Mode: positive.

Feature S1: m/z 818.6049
strong (>30%): 184.074 [C5H15NO4P+]
medium (5-30%): 57.070 [C4H9+] 71.086 [C5H11+] 85.102 [C6H13+] 86.097 [C5H12N+] 146.982 635.542 759.532 [C45H76O7P+ loss of C3H9N]
weak (<5%): 91.951
Annotation: Likely formula C48H84NO7P ([M+H]+, ion C48H85NO7P+). This scan alone may not settle the call. Eluted at 11.7 min. CE 27.5.

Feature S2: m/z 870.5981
strong (>30%): 184.074 687.534
medium (5-30%): 86.097 [C5H12N+] 146.982 [C2H5NaO4P+] 309.280 665.550
weak (<5%): 89.060 91.948 91.954 788.499
Annotation: Best ion formula, uncertain: C49H86NNaO8P+. Eluted at 11.6 min. CE 27.5.

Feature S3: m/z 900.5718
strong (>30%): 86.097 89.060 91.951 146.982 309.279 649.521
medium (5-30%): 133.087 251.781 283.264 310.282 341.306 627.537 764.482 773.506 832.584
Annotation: Low-mass fragments fit 89.060 C4H9O2+, 86.097 C5H12N+. No confident formula. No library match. Eluted at 11.6 min. CE 27.5.

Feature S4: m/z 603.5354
strong (>30%): 57.070 [C4H9+] 67.055 [C5H7+] 71.086 [C5H11+] 81.070 [C6H9+] 83.086 [C6H11+] 85.101 [C6H13+] 95.086 [C7H11+] 97.102 [C7H13+] 109.102 [C8H13+] 123.117 [C9H15+] 603.537 [C39H71O4+ (precursor)]
medium (5-30%): 55.055 [C4H7+] 69.070 [C5H9+] 79.055 [C6H7+] 91.950 93.070 [C7H9+] 107.086 [C8H11+] 111.117 [C8H15+] 119.086 [C9H11+] 121.102 [C9H13+] 133.102 [C10H13+] 135.117 [C10H15+] 137.133 [C10H17+] 161.133 [C12H17+] 163.148 [C12H19+] 175.149 [C13H19+] 263.238 [C18H31O+] 267.269 [C18H35O+]
Annotation: Likely formula C39H72O5 ([M+H-H2O]+, ion C39H71O4+). Eluted at 11.6 min. CE 27.5.

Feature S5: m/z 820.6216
strong (>30%): 184.074 [C5H15NO4P+]
weak (<5%): 86.097 [C5H12N+]
Annotation: Likely formula C48H86NO7P ([M+H]+, ion C48H87NO7P+). Eluted at 11.7 min. CE 27.5.

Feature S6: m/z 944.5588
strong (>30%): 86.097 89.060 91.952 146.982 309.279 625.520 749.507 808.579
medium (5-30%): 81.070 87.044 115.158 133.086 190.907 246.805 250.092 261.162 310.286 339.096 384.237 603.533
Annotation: Low-mass fragments fit 89.060 C4H9O2+, 87.044 C4H7O2+, 86.097 C5H12N+, 81.070 C6H9+. No confident formula. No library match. Eluted at 11.6 min. CE 27.5.

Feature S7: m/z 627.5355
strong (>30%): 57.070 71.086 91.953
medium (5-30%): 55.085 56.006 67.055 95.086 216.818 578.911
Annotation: Best ion formula, uncertain: C41H71O4+. Some main peaks are unassigned, so the spectrum may be mixed. Eluted at 11.7 min. CE 27.5.

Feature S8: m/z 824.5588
strong (>30%): 184.074
medium (5-30%): 86.097 [C5H12N+]
Annotation: Probably PC 36:2, C44H84NO8P, as [M+K]+. Another ion of the same compound would help confirm this. The spectrum may be mixed. Eluted at 11.6 min. CE 27.5.

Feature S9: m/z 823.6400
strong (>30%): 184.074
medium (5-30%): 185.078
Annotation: Probably PC O-40:5, C48H88NO7P, as [M+H]+. What was isolated is the M+1 isotope of that ion. Eluted at 11.7 min. CE 27.5.

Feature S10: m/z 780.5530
strong (>30%): 86.097 [C5H12N+] 91.953 146.982 184.074 [C5H15NO4P+] 597.484
medium (5-30%): 57.070 [C4H9+] 65.061 81.070 [C6H9+] 85.102 [C6H13+] 179.866 182.198 214.257 276.004 288.002 328.751 431.676 575.505 [C37H67O4+] 721.488 [C41H70O8P+ loss of C3H9N]
Annotation: Best ion formula, uncertain: C44H79NO8P+. Likely class: Glycerophospholipids. This scan alone may not settle the call. Eluted at 11.6 min. CE 27.5.

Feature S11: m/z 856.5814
strong (>30%): 146.982 [C2H5NaO4P+] 673.520 788.521 [C43H76NNaO8P+ loss of C5H8]
medium (5-30%): 86.097 [C5H12N+] 87.044 [C4H7O2+] 89.060 91.952 95.086 [C7H11+] 167.981 217.250 309.280 [C20H37O2+] 378.131 439.222 788.392
Annotation: Probably PC 40:6, C48H84NO8P, as [M+Na]+. The spectrum may be mixed. Eluted at 11.6 min. CE 27.5.

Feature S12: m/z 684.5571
strong (>30%): 91.949 339.291 [C21H39O3+]
medium (5-30%): 81.070 [C6H9+] 93.070 [C7H9+] 95.086 [C7H11+] 109.101 [C8H13+] 503.558
Annotation: Best ion formula, uncertain: C43H74NO5+. Eluted at 11.7 min. CE 27.5.

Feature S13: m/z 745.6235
strong (>30%): 184.074 [C5H15NO4P+] 604.540
medium (5-30%): 57.070 [C4H9+] 67.055 [C5H7+] 71.086 [C5H11+] 81.070 [C6H9+] 83.086 [C6H11+] 85.102 [C6H13+] 95.086 [C7H11+] 109.102 [C8H13+] 123.117 [C9H15+]
weak (<5%): 97.102 [C7H13+] 185.078
Annotation: Probably SM 37:1;O2, C42H85N2O6P, as [M+H]+. The spectrum may be mixed. Eluted at 11.6 min. CE 27.5.

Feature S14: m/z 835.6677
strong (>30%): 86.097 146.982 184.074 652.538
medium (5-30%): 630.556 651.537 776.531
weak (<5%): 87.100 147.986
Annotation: Best ion formula, uncertain: C49H92N2O6P+. The spectrum may be mixed. Eluted at 11.7 min. CE 27.5.

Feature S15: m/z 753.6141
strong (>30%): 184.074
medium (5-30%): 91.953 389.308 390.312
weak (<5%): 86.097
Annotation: Ranked ion formulas (unconfirmed): C40H86N2O8P+ 0.08. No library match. Eluted at 11.6 min. CE 27.5.

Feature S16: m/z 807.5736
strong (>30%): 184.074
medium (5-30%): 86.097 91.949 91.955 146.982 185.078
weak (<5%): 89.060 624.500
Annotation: Probably PC 38:6, C46H80NO8P, as [M+H]+. What was isolated is the M+1 isotope of that ion. Eluted at 11.6 min. CE 27.5.

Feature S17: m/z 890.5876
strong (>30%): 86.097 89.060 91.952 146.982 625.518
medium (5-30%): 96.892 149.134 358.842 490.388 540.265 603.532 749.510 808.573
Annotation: Low-mass fragments fit 149.134 C11H17+, 89.060 C4H9O2+, 86.097 C5H12N+. No confident formula. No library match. Eluted at 11.7 min. CE 27.5.

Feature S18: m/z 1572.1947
strong (>30%): 184.074 [C5H15NO4P+]
weak (<5%): 414.171 444.126 636.196 822.307
Annotation: Probably PC 36:2, C44H84NO8P, as [2M+H]+. Another ion of the same compound would help confirm this. Eluted at 11.7 min. CE 27.5.

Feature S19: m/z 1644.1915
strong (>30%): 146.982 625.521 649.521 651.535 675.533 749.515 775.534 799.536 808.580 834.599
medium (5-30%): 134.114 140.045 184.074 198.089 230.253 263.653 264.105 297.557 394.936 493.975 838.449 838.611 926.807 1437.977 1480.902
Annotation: Best ion formula, uncertain: C94H169N2O16P2+. Another ion of the same compound would help confirm this. Some main peaks are unassigned, so the spectrum may be mixed. Eluted at 11.7 min. CE 27.5.

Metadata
Source: Mus musculus
MS platform: Thermo Q Exactive Orbitrap
Treatment: vehicle
Medium: control diet
Material: blood plasma
Sample: diet: ctrl; sample source: Plasma; chromatography: Reversed phase; Thermo Acclaim C30 (150 x 2.1mm,3um)
Project: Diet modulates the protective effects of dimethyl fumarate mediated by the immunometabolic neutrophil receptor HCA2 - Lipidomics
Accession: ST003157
